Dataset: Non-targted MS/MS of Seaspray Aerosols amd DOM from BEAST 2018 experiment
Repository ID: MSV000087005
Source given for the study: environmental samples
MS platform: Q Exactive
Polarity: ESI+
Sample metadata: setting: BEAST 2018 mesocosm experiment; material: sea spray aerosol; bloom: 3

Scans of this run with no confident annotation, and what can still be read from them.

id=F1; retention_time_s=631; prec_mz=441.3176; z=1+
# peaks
- peak 85.1007 / 31 C6H13+
- peak 87.0435 / 4 C4H7O2+
- peak 89.0591 / 100
- peak 91.0536 / 5 C7H7+
- peak 93.0692 / 12 C7H9+
- peak 95.0484 / 3
- peak 119.0483 / 3
- peak 119.0848 / 3
- peak 121.0639 / 100 C8H9O+
- peak 133.0850 / 64
- peak 135.0794 / 5 C9H11O+
- peak 147.0794 / 11 C10H11O+
- peak 149.0952 / 3
- peak 163.1107 / 5 C11H15O+
- peak 165.0899 / 55 C10H13O2+
- peak 177.1110 / 9
- peak 209.1158 / 20 C12H17O3+
- peak 227.1259 / 4 C12H19O4+
- peak 247.2040 / 20 C17H27O+
- peak 271.1519 / 3
- peak 291.2299 / 18 C19H31O2+
- peak 315.1781 / 39 C16H27O6+
Assignment: Tentatively CCCCCCCCCc1ccc(OCCOCCOCCOCCOCCO)cc1 or a related isomer (C25H44O6, [M+H]+). Class: Benzene and substituted derivatives.
Structure candidates for C25H44O6 [M+H]+, most likely first: CCCCCCC(C)(C)c1ccc(OCCOCCOCCOCCOCCO)cc1 (0.23) | CCCCCCCCCc1ccc(OCCOCCOCCOCCOCCO)cc1 (0.22) | none of these (0.55)

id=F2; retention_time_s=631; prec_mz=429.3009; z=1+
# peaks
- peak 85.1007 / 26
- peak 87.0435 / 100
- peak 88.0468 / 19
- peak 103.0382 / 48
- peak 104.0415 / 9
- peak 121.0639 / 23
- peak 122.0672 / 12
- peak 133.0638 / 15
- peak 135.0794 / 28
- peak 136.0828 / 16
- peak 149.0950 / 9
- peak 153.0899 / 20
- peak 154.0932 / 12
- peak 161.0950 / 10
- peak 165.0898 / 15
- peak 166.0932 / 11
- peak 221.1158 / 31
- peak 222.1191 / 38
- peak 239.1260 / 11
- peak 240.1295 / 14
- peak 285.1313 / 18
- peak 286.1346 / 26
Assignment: Likely formula C23H38O6 ([M+NH4]+, ion C23H42NO6+). What was isolated is the M+1 isotope of that ion.

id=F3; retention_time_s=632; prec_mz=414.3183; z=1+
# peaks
- peak 85.1007 / 28 C6H13+
- peak 87.0435 / 2
- peak 89.0591 / 50
- peak 91.0535 / 2
- peak 93.0692 / 8 C7H9+
- peak 95.0484 / 2
- peak 119.0483 / 2
- peak 121.0639 / 68 C8H9O+
- peak 127.1471 / 1
- peak 133.0849 / 27
- peak 135.0793 / 2
- peak 147.0794 / 6 C10H11O+
- peak 163.1107 / 2
- peak 165.0899 / 45 C10H13O2+
- peak 177.1109 / 7
- peak 183.1003 / 4 C10H15O3+
- peak 209.1158 / 13 C12H17O3+
- peak 227.1262 / 3
- peak 247.2040 / 6
- peak 271.1522 / 100 C14H23O5+
- peak 291.2296 / 6
- peak 397.2921 / 7 C23H41O5+ (NH3 lost)
Assignment: Likely formula C23H40O5 ([M+NH4]+, ion C23H44NO5+).
Structure candidates for C23H40O5 [M+NH4]+, most likely first: CCCCCCC(C)(C)c1ccc(OCCOCCOCCOCCO)cc1 (0.30) | none of these (0.70)

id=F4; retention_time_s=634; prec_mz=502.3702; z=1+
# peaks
- peak 85.1008 / 24 C6H13+
- peak 87.0436 / 7 C4H7O2+
- peak 89.0592 / 100
- peak 91.0536 / 2
- peak 93.0693 / 6 C7H9+
- peak 119.0483 / 2
- peak 121.0640 / 54 C8H9O+
- peak 133.0851 / 68
- peak 135.0795 / 6 C9H11O+
- peak 147.0795 / 13 C10H11O+
- peak 149.0952 / 9 C10H13O+
- peak 163.1106 / 6 C11H15O+
- peak 165.0900 / 39 C10H13O2+
- peak 177.1111 / 19
- peak 209.1159 / 14 C12H17O3+
- peak 247.2041 / 23 C17H27O+
- peak 271.1521 / 5 C14H23O5+
- peak 291.2300 / 37
- peak 315.1780 / 4
- peak 335.2560 / 4
- peak 359.2043 / 41 C18H31O7+
- peak 485.3443 / 25 C27H49O7+ (NH3 lost)
Assignment: Tentatively CCCCCCCCCc1ccc(OCCOCCOCCOCCOCCOCCO)cc1 or a related isomer (C27H48O7, [M+NH4]+).
Structure candidates for C27H48O7 [M+NH4]+, most likely first: CCCCCCC(C)(C)c1ccc(OCCOCCOCCOCCOCCOCCO)cc1 (0.21) | CCCCCCCCCc1ccc(OCCOCCOCCOCCOCCOCCO)cc1 (0.14) | none of these (0.65)

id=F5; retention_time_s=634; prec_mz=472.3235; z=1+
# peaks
- peak 85.1007 / 22 C6H13+
- peak 87.0435 / 69 C4H7O2+
- peak 89.0592 / 26
- peak 103.0383 / 100 C4H7O3+
- peak 109.0641 / 12 C7H9O+
- peak 121.0639 / 52 C8H9O+
- peak 131.0694 / 21 C6H11O3+
- peak 133.0638 / 8 C9H9O+
- peak 135.0795 / 42 C9H11O+
- peak 147.0643 / 10 C6H11O4+
- peak 147.0794 / 8 C10H11O+
- peak 149.0951 / 26 C10H13O+
- peak 159.0794 / 9 C11H11O+
- peak 165.0899 / 26 C10H13O2+
- peak 177.0898 / 22 C11H13O2+
- peak 179.1055 / 18 C11H15O2+
- peak 197.1158 / 60 C11H17O3+
- peak 209.1159 / 14 C12H17O3+
- peak 265.1417 / 22
- peak 283.1521 / 12 C15H23O5+
- peak 291.2298 / 8 C19H31O2+
- peak 329.1573 / 37 C16H25O7+
Assignment: Tentatively CCCCCCCCCc1ccc(OCCOCCOCCOCCOCC(=O)O)cc1 or a related isomer (C25H42O7, [M+NH4]+).
Structure candidates for C25H42O7 [M+NH4]+, most likely first: CCCCCCCCCc1ccc(OCCOCCOCCOCCOCC(=O)O)cc1 (0.21) | CCC(C)CCC(CC)c1ccc(OCCOCCOCCOCCOCC(=O)O)cc1 (0.09) | CCCCCCC(C)(C)c1ccc(OCCOCCOCCOCCOCC(=O)O)cc1 (in silico) (0.05) | none of these (0.65)

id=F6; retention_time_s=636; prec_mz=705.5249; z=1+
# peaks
- peak 85.1007 / 11 C6H13+
- peak 89.0591 / 26
- peak 91.0536 / 2
- peak 93.0693 / 7 C7H9+
- peak 95.0485 / 3
- peak 103.0534 / 1
- peak 121.0639 / 61 C8H9O+
- peak 127.1472 / 1
- peak 133.0850 / 16
- peak 139.0744 / 7 C8H11O2+
- peak 147.0795 / 3
- peak 165.0899 / 49 C10H13O2+
- peak 183.1003 / 2
- peak 209.1157 / 4
- peak 227.1263 / 100 C12H19O4+
Assignment: Likely formula C21H36O4 ([2M+H]+, ion C42H73O8+). This ion alone may not settle the call.

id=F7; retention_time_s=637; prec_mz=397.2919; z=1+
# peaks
- peak 85.1007 / 17 C6H13+
- peak 87.0436 / 2
- peak 89.0591 / 59
- peak 91.0536 / 4
- peak 93.0692 / 13 C7H9+
- peak 95.0485 / 4 C6H7O+
- peak 103.0535 / 2
- peak 119.0484 / 2
- peak 121.0639 / 100 C8H9O+
- peak 133.0850 / 30
- peak 135.0794 / 4
- peak 147.0794 / 8 C10H11O+
- peak 149.0951 / 5 C10H13O+
- peak 163.1107 / 1
- peak 165.0899 / 50 C10H13O2+
- peak 177.1110 / 6
- peak 183.1004 / 4
- peak 209.1157 / 12 C12H17O3+
- peak 227.1261 / 3
- peak 247.2040 / 2
- peak 271.1522 / 44 C14H23O5+
- peak 291.2296 / 5 C19H31O2+
Assignment: Tentatively nonoxynol 4, CCCCCCCCCc1ccc(OCCOCCOCCOCCO)cc1 or a related isomer (C23H40O5, [M+H]+).
Structure candidates for C23H40O5 [M+H]+, most likely first: CCCCCCC(C)(C)c1ccc(OCCOCCOCCOCCO)cc1 (0.25) | nonoxynol 4, CCCCCCCCCc1ccc(OCCOCCOCCOCCO)cc1 (0.19) | none of these (0.56)

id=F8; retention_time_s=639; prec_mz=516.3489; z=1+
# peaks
- peak 85.1007 / 31 C6H13+
- peak 87.0435 / 55 C4H7O2+
- peak 89.0591 / 71
- peak 103.0382 / 100 C4H7O3+
- peak 121.0639 / 60 C8H9O+
- peak 131.0693 / 39 C6H11O3+
- peak 133.0849 / 51
- peak 135.0794 / 26 C9H11O+
- peak 147.0793 / 13 C10H11O+
- peak 165.0898 / 48 C10H13O2+
- peak 177.1108 / 11
- peak 179.1053 / 17 C11H15O2+
- peak 209.1158 / 17 C12H17O3+
- peak 221.1159 / 12 C13H17O3+
- peak 241.1416 / 28 C13H21O4+
- peak 247.2039 / 11 C17H27O+
- peak 261.2195 / 14 C18H29O+
- peak 291.2297 / 17 C19H31O2+
- peak 305.2452 / 18 C20H33O2+
- peak 359.2039 / 28 C18H31O7+
- peak 373.1831 / 24 C18H29O8+
- peak 499.3636 / 13
Assignment: Tentatively CCCCCCCCCc1ccc(OCCOCCOCCOCCOCCOCC(=O)O)cc1 or a related isomer (C27H46O8, [M+NH4]+).
Structure candidates for C27H46O8 [M+NH4]+, most likely first: CCCCCCCCCc1ccc(OCCOCCOCCOCCOCCOCC(=O)O)cc1 (0.42) | CCC(C)CCC(CC)c1ccc(OCCOCCOCCOCCOCCOCC(=O)O)cc1 (0.08) | none of these (0.50)

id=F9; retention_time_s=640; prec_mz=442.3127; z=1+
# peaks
- peak 85.1007 / 43 C6H13+
- peak 87.0435 / 100 C4H7O2+
- peak 89.0591 / 11
- peak 93.0692 / 4 C7H9+
- peak 103.0382 / 45 C4H7O3+
- peak 105.0690 / 4
- peak 109.0640 / 4 C7H9O+
- peak 121.0639 / 33 C8H9O+
- peak 133.0638 / 18 C9H9O+
- peak 133.0847 / 4
- peak 135.0794 / 35 C9H11O+
- peak 149.0951 / 11 C10H13O+
- peak 153.0899 / 26 C9H13O2+
- peak 159.0793 / 12 C11H11O+
- peak 161.0949 / 15 C11H13O+
- peak 165.0898 / 24 C10H13O2+
- peak 177.0897 / 9 C11H13O2+
- peak 179.1053 / 13 C11H15O2+
- peak 183.1003 / 7 C10H15O3+
- peak 221.1157 / 57 C13H17O3+
- peak 239.1260 / 21 C13H19O4+
- peak 285.1313 / 42 C14H21O6+
Assignment: Likely formula C24H40O6 ([M+NH4]+, ion C24H44NO6+).

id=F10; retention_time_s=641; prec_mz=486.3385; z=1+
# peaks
- peak 85.1007 / 46 C6H13+
- peak 87.0435 / 75 C4H7O2+
- peak 89.0591 / 40
- peak 103.0383 / 100 C4H7O3+
- peak 109.0641 / 14 C7H9O+
- peak 117.0538 / 23 C5H9O3+
- peak 121.0640 / 62 C8H9O+
- peak 131.0694 / 21 C6H11O3+
- peak 133.0850 / 15
- peak 135.0795 / 47 C9H11O+
- peak 147.0642 / 10 C6H11O4+
- peak 149.0952 / 22 C10H13O+
- peak 165.0899 / 36 C10H13O2+
- peak 177.0898 / 26 C11H13O2+
- peak 179.1054 / 19 C11H15O2+
- peak 197.1158 / 68 C11H17O3+
- peak 209.1158 / 18 C12H17O3+
- peak 261.2196 / 9 C18H29O+
- peak 265.1416 / 22 C15H21O4+
- peak 271.1522 / 15 C14H23O5+
- peak 283.1521 / 13 C15H23O5+
- peak 329.1573 / 46 C16H25O7+
Assignment: Likely formula C26H44O7 ([M+NH4]+, ion C26H48NO7+).

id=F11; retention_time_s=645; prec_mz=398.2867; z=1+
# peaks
- peak 85.1007 / 58 C6H13+
- peak 87.0435 / 17 C4H7O2+
- peak 89.0591 / 13
- peak 93.0693 / 6 C7H9+
- peak 103.0383 / 47 C4H7O3+
- peak 105.0692 / 15 C8H9+
- peak 121.0639 / 34 C8H9O+
- peak 121.1003 / 9 C9H13+
- peak 122.0672 / 9
- peak 123.0796 / 6 C8H11O+
- peak 133.0639 / 43 C9H9O+
- peak 133.0848 / 6
- peak 135.0794 / 25 C9H11O+
- peak 139.0743 / 7 C8H11O2+
- peak 149.0588 / 14 C9H9O2+
- peak 149.0951 / 78 C10H13O+
- peak 165.0900 / 9 C10H13O2+
- peak 177.0898 / 100 C11H13O2+
- peak 195.1002 / 7 C11H15O3+
- peak 223.0951 / 14
- peak 241.1055 / 44 C12H17O5+
- peak 272.1557 / 7
Assignment: Likely formula C22H36O5 ([M+NH4]+, ion C22H40NO5+). This scan alone may not settle the call.

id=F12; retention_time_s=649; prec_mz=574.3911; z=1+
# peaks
- peak 85.1007 / 10 C6H13+
- peak 87.0435 / 8 C4H7O2+
- peak 89.0591 / 5 C4H9O2+
- peak 93.0693 / 1
- peak 103.0383 / 1
- peak 117.0538 / 100 C5H9O3+
- peak 121.0639 / 9 C8H9O+
- peak 131.0694 / 3
- peak 133.0849 / 4
- peak 135.0795 / 2
- peak 147.0793 / 4 C10H11O+
- peak 149.0951 / 2
- peak 161.0798 / 11 C7H13O4+
- peak 165.0899 / 7 C10H13O2+
- peak 175.0952 / 1
- peak 209.1158 / 3
- peak 247.2040 / 11 C17H27O+
- peak 249.1315 / 2
- peak 291.2299 / 14 C19H31O2+
- peak 335.2557 / 2
- peak 431.2242 / 1
- peak 574.3931 / 13 C30H56NO9+ (precursor)
Assignment: Tentatively CCCCCCCCCc1ccc(OCCOCCOCCOCCOCCOCCOCC(=O)OC)cc1 or a related isomer (C30H52O9, [M+NH4]+).
Structure candidates for C30H52O9 [M+NH4]+, most likely first: CCCCCCCCCc1ccc(OCCOCCOCCOCCOCCOCCOCC(=O)OC)cc1 (0.41) | CCCCCCCCCc1ccc(OCCOCCOCCOCCOCCOCCOCCC(=O)O)cc1 (0.19) | none of these (0.40)

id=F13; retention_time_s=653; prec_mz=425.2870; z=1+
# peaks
- peak 81.0695 / 4
- peak 83.0851 / 4
- peak 85.1007 / 10 C6H13+
- peak 87.0436 / 9 C4H7O2+
- peak 93.0693 / 5 C7H9+
- peak 95.0849 / 3
- peak 107.0848 / 4
- peak 109.1004 / 3
- peak 117.0538 / 100 C5H9O3+
- peak 119.0848 / 2
- peak 121.0640 / 19 C8H9O+
- peak 121.1003 / 2
- peak 123.1159 / 3
- peak 135.0795 / 5 C9H11O+
- peak 147.0793 / 2
- peak 149.0223 / 3
- peak 149.0950 / 2
- peak 165.0899 / 10 C10H13O2+
- peak 247.2042 / 3
- peak 253.1240 / 5
- peak 291.2304 / 4
- peak 407.2894 / 4
Assignment: Tentatively CCCCCCCCCc1ccc(OCCOCCOCCOCC(=O)OC)cc1 or a related isomer (C24H40O6, [M+H]+).
Structure candidates for C24H40O6 [M+H]+, most likely first: CCCCCCCCCc1ccc(OCCOCCOCCOCC(=O)OC)cc1 (0.18) | CCCCCCCCCc1ccc(OCCOCCOCCOCCC(=O)O)cc1 (0.04) | none of these (0.78)

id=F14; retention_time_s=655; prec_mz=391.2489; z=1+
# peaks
- peak 81.0695 / 3
- peak 83.0852 / 3
- peak 85.1006 / 1
- peak 88.9686 / 6 C2HO2S+
- peak 93.0694 / 1
- peak 95.0849 / 3
- peak 97.1005 / 1
- peak 105.0693 / 2
- peak 107.0848 / 2
- peak 109.1005 / 3
- peak 119.0846 / 1
- peak 121.1001 / 2
- peak 123.1160 / 2
- peak 130.9789 / 10 C4H3O3S+
- peak 133.1000 / 1
- peak 147.1159 / 1
- peak 148.9894 / 100 C4H5O4S+
- peak 149.0219 / 7
- peak 157.1000 / 1
- peak 166.9998 / 86 C4H7O5S+
- peak 167.0306 / 1
- peak 373.2454 / 3
Assignment: Likely formula C20H38O5S ([M+H]+, ion C20H39O5S+).
Structure candidates for C20H38O5S [M+H]+, most likely first: CCCCC(CC)COC(=O)CS(=O)CC(=O)OCC(CC)CCCC (in silico) (0.13) | bis(2-ethylhexyl) 2-hydroxysulfanylbutanedioate, CCCCC(CC)COC(=O)CC(SO)C(=O)OCC(CC)CCCC (0.04) | none of these (0.83)

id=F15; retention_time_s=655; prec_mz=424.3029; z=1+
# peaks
- peak 81.0694 / 2
- peak 83.0851 / 3
- peak 85.1008 / 3
- peak 89.0592 / 2
- peak 95.0852 / 2
- peak 99.0434 / 4
- peak 107.0848 / 1
- peak 109.1006 / 2
- peak 111.1162 / 3
- peak 117.0539 / 18 C5H9O3+
- peak 121.0642 / 2
- peak 121.1004 / 2
- peak 123.1159 / 1
- peak 129.1266 / 2
- peak 143.0693 / 2
- peak 149.0225 / 100 C8H5O3+
- peak 149.0954 / 2
- peak 167.0328 / 17 C8H7O4+
- peak 177.0898 / 2
- peak 255.1212 / 8 C13H19O5+
- peak 389.2813 / 2
- peak 406.3202 / 2
Assignment: Best ion formula, uncertain: C24H42NO5+.
